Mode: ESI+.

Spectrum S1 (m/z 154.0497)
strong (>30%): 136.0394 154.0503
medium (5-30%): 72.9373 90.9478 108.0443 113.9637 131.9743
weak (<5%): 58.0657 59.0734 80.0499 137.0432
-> [M+H]+ of C7H7NO3; a weak lead is 5-Aminosalicylic acid, Nc1ccc(O)c(C(=O)O)c1 or something close to it. Elutes at 5.8 min.

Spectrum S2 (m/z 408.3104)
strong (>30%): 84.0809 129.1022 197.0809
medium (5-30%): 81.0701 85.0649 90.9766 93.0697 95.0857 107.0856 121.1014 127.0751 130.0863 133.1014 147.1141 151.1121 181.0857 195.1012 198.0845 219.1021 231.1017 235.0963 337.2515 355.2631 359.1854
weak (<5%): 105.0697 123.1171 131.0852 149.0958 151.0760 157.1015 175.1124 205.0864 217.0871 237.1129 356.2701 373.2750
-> Ion formula C24H42NO4+; adduct and structure open. Likely class: Steroids and steroid derivatives. A better scan would help confirm this. Elutes at 5.8 min.
Assigned peaks: 373.2750 C24H37O3+ (loss of H2O + NH3) | 355.2631 C24H35O2+ (loss of 2 H2O + NH3) | 337.2515 C24H33O+ (loss of H9NO3) | 237.1129 C13H17O4+ | 219.1021 C13H15O3+ | 217.0871 C13H13O3+ | 205.0864 C12H13O3+ | 197.0809 C10H13O4+ | 195.1012 C11H15O3+ | 181.0857 C10H13O3+ | 175.1124 C12H15O+ | 157.1015 C12H13+ | 151.1121 C10H15O+ | 151.0760 C9H11O2+ | 149.0958 C10H13O+ | 133.1014 C10H13+ | 131.0852 C10H11+ | 127.0751 C7H11O2+ | 123.1171 C9H15+ | 121.1014 C9H13+ | 107.0856 C8H11+ | 95.0857 C7H11+ | 93.0697 C7H9+ | 85.0649 C5H9O+ | 81.0701 C6H9+

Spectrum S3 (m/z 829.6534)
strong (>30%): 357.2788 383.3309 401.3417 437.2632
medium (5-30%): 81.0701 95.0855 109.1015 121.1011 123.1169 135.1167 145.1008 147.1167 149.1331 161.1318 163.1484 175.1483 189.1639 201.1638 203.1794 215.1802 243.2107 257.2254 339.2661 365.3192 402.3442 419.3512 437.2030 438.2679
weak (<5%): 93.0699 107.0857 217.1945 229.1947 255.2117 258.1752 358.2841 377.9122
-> Low-mass fragments fit 163.1484 C12H19+, 161.1318 C12H17+, 149.1331 C11H17+, 147.1167 C11H15+, 145.1008 C11H13+, 135.1167 C10H15+, 123.1169 C9H15+, 121.1011 C9H13+, 109.1015 C8H13+, 95.0855 C7H11+, 81.0701 C6H9+. Elutes at 5.7 min.

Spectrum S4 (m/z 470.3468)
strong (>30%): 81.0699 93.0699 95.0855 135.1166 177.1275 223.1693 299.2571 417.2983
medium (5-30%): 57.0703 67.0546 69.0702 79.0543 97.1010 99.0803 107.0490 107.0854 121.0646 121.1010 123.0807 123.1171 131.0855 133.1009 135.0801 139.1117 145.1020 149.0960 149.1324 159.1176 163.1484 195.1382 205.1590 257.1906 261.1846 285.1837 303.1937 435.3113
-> Ranked ion formulas (unconfirmed): C26H48NO6+ (92% of fragment height). If C26H48NO6+: fragments: 435.3113 C26H43O5+, 417.2983 C26H41O4+, 299.2571 C18H35O3+, 257.1906 C18H25O+, 223.1693 C14H23O2+, 205.1590 C14H21O+, 195.1382 C12H19O2+, 177.1275 C12H17O+, 163.1484 C12H19+, 159.1176 C12H15+, 149.1324 C11H17+, 149.0960 C10H13O+, 145.1020 C11H13+, 139.1117 C9H15O+, 135.1166 C10H15+, 135.0801 C9H11O+, 133.1009 C10H13+, 131.0855 C10H11+, 123.1171 C9H15+, 123.0807 C8H11O+, 121.1010 C9H13+, 121.0646 C8H9O+, 107.0854 C8H11+, 107.0490 C7H7O+, 99.0803 C6H11O+, 97.1010 C7H13+, 95.0855 C7H11+, 93.0699 C7H9+, 81.0699 C6H9+, 79.0543 C6H7+, 69.0702 C5H9+, 67.0546 C5H7+, 57.0703 C4H9+. Losses from the precursor: H2O + NH3 to 435.3113. Elutes at 5.8 min.

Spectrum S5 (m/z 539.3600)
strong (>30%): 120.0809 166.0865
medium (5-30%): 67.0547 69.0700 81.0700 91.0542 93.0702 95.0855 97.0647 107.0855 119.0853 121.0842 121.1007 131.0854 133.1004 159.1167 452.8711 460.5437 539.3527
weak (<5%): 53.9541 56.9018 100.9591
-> Low-mass fragments fit 159.1167 C12H15+, 131.0854 C10H11+, 121.1007 C9H13+, 120.0809 C8H10N+, 119.0853 C9H11+, 107.0855 C8H11+, 95.0855 C7H11+, 93.0702 C7H9+, 91.0542 C7H7+, 81.0700 C6H9+, 69.0700 C5H9+, 67.0547 C5H7+. Possible markers: 120.0809 (phenylalanine immonium). Elutes at 5.6 min.

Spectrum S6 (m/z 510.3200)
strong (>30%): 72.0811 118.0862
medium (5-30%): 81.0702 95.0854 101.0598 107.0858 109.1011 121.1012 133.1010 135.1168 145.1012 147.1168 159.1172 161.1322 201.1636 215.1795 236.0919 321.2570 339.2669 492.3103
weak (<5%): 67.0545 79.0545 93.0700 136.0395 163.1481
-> Tentative composition C31H44NO5+. A better scan would help confirm this. Elutes at 5.7 min.
Assigned peaks: 492.3103 C31H42NO4+ (loss of H2O) | 339.2669 C24H35O+ | 321.2570 C24H33+ | 236.0919 C12H14NO4+ | 215.1795 C16H23+ | 201.1636 C15H21+ | 161.1322 C12H17+ | 159.1172 C12H15+ | 147.1168 C11H15+ | 145.1012 C11H13+ | 135.1168 C10H15+ | 133.1010 C10H13+ | 121.1012 C9H13+ | 118.0862 C5H12NO2+ | 109.1011 C8H13+ | 107.0858 C8H11+ | 101.0598 C5H9O2+ | 95.0854 C7H11+ | 81.0702 C6H9+ | 72.0811 C4H10N+
Candidates for C31H45NO6 [M+H-H2O]+, with the chance of each: 11% CC(CCC(=O)Nc1ccc(O)c(C(=O)O)c1)C1CCC2C3CCC4CC(O)CCC4(C)C3CC(O)C12C (in silico) | 89% none of these

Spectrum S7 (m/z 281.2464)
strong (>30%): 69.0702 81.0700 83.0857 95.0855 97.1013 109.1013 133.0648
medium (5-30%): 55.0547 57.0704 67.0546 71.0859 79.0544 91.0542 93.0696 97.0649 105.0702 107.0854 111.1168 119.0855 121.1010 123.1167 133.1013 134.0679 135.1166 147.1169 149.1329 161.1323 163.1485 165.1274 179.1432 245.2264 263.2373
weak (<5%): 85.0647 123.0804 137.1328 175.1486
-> Ion formula C18H33O2+; adduct and structure open. Elutes at 5.8 min.
Assigned peaks: 263.2373 C18H31O+ (loss of H2O) | 245.2264 C18H29+ (loss of 2 H2O) | 179.1432 C12H19O+ | 165.1274 C11H17O+ | 163.1485 C12H19+ | 149.1329 C11H17+ | 147.1169 C11H15+ | 137.1328 C10H17+ | 135.1166 C10H15+ | 133.1013 C10H13+ | 123.1167 C9H15+ | 123.0804 C8H11O+ | 121.1010 C9H13+ | 119.0855 C9H11+ | 111.1168 C8H15+ | 109.1013 C8H13+ | 107.0854 C8H11+ | 105.0702 C8H9+ | 97.1013 C7H13+ | 97.0649 C6H9O+ | 95.0855 C7H11+ | 93.0696 C7H9+ | 91.0542 C7H7+ | 85.0647 C5H9O+ | 83.0857 C6H11+ | 81.0700 C6H9+ | 79.0544 C6H7+ | 71.0859 C5H11+ | 69.0702 C5H9+ | 67.0546 C5H7+ | 57.0704 C4H9+ | 55.0547 C4H7+

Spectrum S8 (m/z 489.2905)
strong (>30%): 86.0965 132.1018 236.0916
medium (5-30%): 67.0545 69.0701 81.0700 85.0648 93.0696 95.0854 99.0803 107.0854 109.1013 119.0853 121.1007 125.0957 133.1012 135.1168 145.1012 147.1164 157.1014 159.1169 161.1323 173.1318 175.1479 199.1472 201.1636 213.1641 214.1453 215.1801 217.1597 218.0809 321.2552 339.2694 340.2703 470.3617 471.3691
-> Low-mass fragments fit 173.1318 C13H17+, 161.1323 C12H17+, 159.1169 C12H15+, 157.1014 C12H13+, 147.1164 C11H15+, 145.1012 C11H13+, 135.1168 C10H15+, 133.1012 C10H13+, 121.1007 C9H13+, 119.0853 C9H11+, 109.1013 C8H13+, 107.0854 C8H11+, 95.0854 C7H11+, 93.0696 C7H9+, 86.0965 C5H12N+, 85.0648 C5H9O+, 81.0700 C6H9+, 69.0701 C5H9+, 67.0545 C5H7+. Possible markers: 86.0965 (leucine or isoleucine immonium). Elutes at 5.8 min.

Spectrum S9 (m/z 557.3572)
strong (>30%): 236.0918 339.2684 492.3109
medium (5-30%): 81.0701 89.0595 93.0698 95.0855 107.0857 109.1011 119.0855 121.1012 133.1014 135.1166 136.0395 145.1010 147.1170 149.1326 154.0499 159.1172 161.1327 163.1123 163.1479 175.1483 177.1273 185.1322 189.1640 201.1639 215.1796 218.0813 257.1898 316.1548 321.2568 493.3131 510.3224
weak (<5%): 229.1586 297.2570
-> Tentative composition C32H49N2O6+. Elutes at 5.8 min.
Assigned peaks: 510.3224 C31H44NO5+ (loss of CH5NO) | 492.3109 C31H42NO4+ (loss of CH7NO2) | 339.2684 C24H35O+ | 321.2568 C24H33+ | 316.1548 C18H22NO4+ | 297.2570 C22H33+ | 257.1898 C18H25O+ | 236.0918 C12H14NO4+ | 229.1586 C16H21O+ | 218.0813 C12H12NO3+ | 215.1796 C16H23+ | 201.1639 C15H21+ | 189.1640 C14H21+ | 185.1322 C14H17+ | 177.1273 C12H17O+ | 175.1483 C13H19+ | 163.1479 C12H19+ | 163.1123 C11H15O+ | 161.1327 C12H17+ | 159.1172 C12H15+ | 154.0499 C7H8NO3+ | 149.1326 C11H17+ | 147.1170 C11H15+ | 145.1010 C11H13+ | 136.0395 C7H6NO2+ | 135.1166 C10H15+ | 133.1014 C10H13+ | 121.1012 C9H13+ | 119.0855 C9H11+ | 109.1011 C8H13+ | 107.0857 C8H11+ | 95.0855 C7H11+ | 93.0698 C7H9+ | 81.0701 C6H9+
Candidates for C32H45NO6 [M+NH4]+, with the chance of each: 10% CC(CCC(=O)Nc1ccc(O)c(C(=O)O)c1)C1CCC2C3CCC4CC(OC=O)CCC4(C)C3CCC12C (in silico) | 90% none of these

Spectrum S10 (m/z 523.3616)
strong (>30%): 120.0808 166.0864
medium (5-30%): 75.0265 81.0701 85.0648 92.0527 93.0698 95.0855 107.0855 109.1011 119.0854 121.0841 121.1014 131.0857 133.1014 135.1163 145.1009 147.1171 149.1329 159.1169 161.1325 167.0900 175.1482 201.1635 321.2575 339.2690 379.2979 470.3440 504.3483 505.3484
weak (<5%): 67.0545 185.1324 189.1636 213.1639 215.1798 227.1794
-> Low-mass fragments fit 161.1325 C12H17+, 159.1169 C12H15+, 149.1329 C11H17+, 147.1171 C11H15+, 145.1009 C11H13+, 135.1163 C10H15+, 133.1014 C10H13+, 131.0857 C10H11+, 121.1014 C9H13+, 120.0808 C8H10N+, 119.0854 C9H11+, 109.1011 C8H13+, 107.0855 C8H11+, 95.0855 C7H11+, 93.0698 C7H9+, 85.0648 C5H9O+, 81.0701 C6H9+. Possible markers: 120.0808 (phenylalanine immonium). Elutes at 5.9 min.

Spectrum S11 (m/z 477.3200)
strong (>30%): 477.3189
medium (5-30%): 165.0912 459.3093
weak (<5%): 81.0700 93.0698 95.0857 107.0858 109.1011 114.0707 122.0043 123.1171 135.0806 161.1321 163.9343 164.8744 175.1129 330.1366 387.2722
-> Tentative composition C28H45O6+. Elutes at 5.9 min.
Assigned peaks: 477.3189 precursor | 459.3093 C28H43O5+ (loss of H2O) | 165.0912 C10H13O2+ | 161.1321 C12H17+ | 135.0806 C9H11O+ | 123.1171 C9H15+ | 109.1011 C8H13+ | 107.0858 C8H11+ | 95.0857 C7H11+ | 93.0698 C7H9+ | 81.0700 C6H9+

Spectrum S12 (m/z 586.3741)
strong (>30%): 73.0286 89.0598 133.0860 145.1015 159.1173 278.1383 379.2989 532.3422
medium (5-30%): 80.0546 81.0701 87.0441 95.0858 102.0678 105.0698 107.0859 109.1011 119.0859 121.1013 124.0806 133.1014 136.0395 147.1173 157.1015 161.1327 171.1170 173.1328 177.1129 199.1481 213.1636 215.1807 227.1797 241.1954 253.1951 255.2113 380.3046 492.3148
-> C34H52NO7+; most likely C34H51NO7 as [M+H]+. No structure assigned. Likely class: Steroids and steroid derivatives. Elutes at 5.8 min.
Assigned peaks: 532.3422 C34H46NO4+ (loss of 3 H2O) | 379.2989 C27H39O+ | 278.1383 C15H20NO4+ | 255.2113 C19H27+ | 253.1951 C19H25+ | 241.1954 C18H25+ | 227.1797 C17H23+ | 213.1636 C16H21+ | 199.1481 C15H19+ | 173.1328 C13H17+ | 171.1170 C13H15+ | 161.1327 C12H17+ | 159.1173 C12H15+ | 157.1015 C12H13+ | 147.1173 C11H15+ | 145.1015 C11H13+ | 136.0395 C7H6NO2+ | 133.1014 C10H13+ | 121.1013 C9H13+ | 119.0859 C9H11+ | 109.1011 C8H13+ | 107.0859 C8H11+ | 105.0698 C8H9+ | 95.0858 C7H11+ | 87.0441 C4H7O2+ | 81.0701 C6H9+ | 73.0286 C3H5O2+

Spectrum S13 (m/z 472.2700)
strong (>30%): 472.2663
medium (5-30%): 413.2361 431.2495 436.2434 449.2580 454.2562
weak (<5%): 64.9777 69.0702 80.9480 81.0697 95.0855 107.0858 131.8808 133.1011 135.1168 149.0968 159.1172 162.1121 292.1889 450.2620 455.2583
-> Low-mass fragments fit 159.1172 C12H15+, 149.0968 C10H13O+, 135.1168 C10H15+, 133.1011 C10H13+, 107.0858 C8H11+, 95.0855 C7H11+, 81.0697 C6H9+, 69.0702 C5H9+. Elutes at 5.7 min.

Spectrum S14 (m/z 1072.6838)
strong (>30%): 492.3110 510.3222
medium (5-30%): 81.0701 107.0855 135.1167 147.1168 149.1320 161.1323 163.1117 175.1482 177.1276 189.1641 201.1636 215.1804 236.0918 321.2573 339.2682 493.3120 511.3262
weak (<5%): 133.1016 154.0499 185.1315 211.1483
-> C62H94N3O12+; most likely C31H45NO6 as [2M+NH4]+. No structure assigned. Likely class: Steroids and steroid derivatives. Another ion of the same compound would help confirm this. Elutes at 5.8 min.
Assigned peaks: 510.3222 C31H44NO5+ | 492.3110 C31H42NO4+ | 339.2682 C24H35O+ | 321.2573 C24H33+ | 236.0918 C12H14NO4+ | 215.1804 C16H23+ | 211.1483 C16H19+ | 201.1636 C15H21+ | 189.1641 C14H21+ | 177.1276 C12H17O+ | 175.1482 C13H19+ | 163.1117 C11H15O+ | 161.1323 C12H17+ | 154.0499 C7H8NO3+ | 149.1320 C11H17+ | 147.1168 C11H15+ | 135.1167 C10H15+ | 133.1016 C10H13+ | 107.0855 C8H11+ | 81.0701 C6H9+

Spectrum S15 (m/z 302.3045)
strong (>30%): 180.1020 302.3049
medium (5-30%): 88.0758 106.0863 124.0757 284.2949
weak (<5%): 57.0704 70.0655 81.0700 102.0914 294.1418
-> Ion formula C18H40NO2+; adduct and structure open. Elutes at 5.6 min.

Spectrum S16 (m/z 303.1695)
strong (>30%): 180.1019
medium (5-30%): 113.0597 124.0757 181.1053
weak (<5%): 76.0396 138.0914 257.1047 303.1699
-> Ranked ion formulas (unconfirmed): C17H23N2O3+ (91% of fragment height). The first would be C17H22N2O3 as [M+H]+. If C17H23N2O3+: assigned ions: 180.1019 C10H14NO2+, 124.0757 C7H10NO+, 113.0597 C6H9O2+. Elutes at 5.7 min.

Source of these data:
Organism: Homo sapiens
Instrument: Q Exactive
Preparation in this study: Stool (about 30 mg) extracted; C18 reversed-phase LC-MS/MS, positive mode, Q Exactive; 5 µL injection.
Clinical group: inflammatory bowel disease
Material: feces
Method: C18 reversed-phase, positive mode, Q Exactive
Title: SEED - Hyperbaric
MassIVE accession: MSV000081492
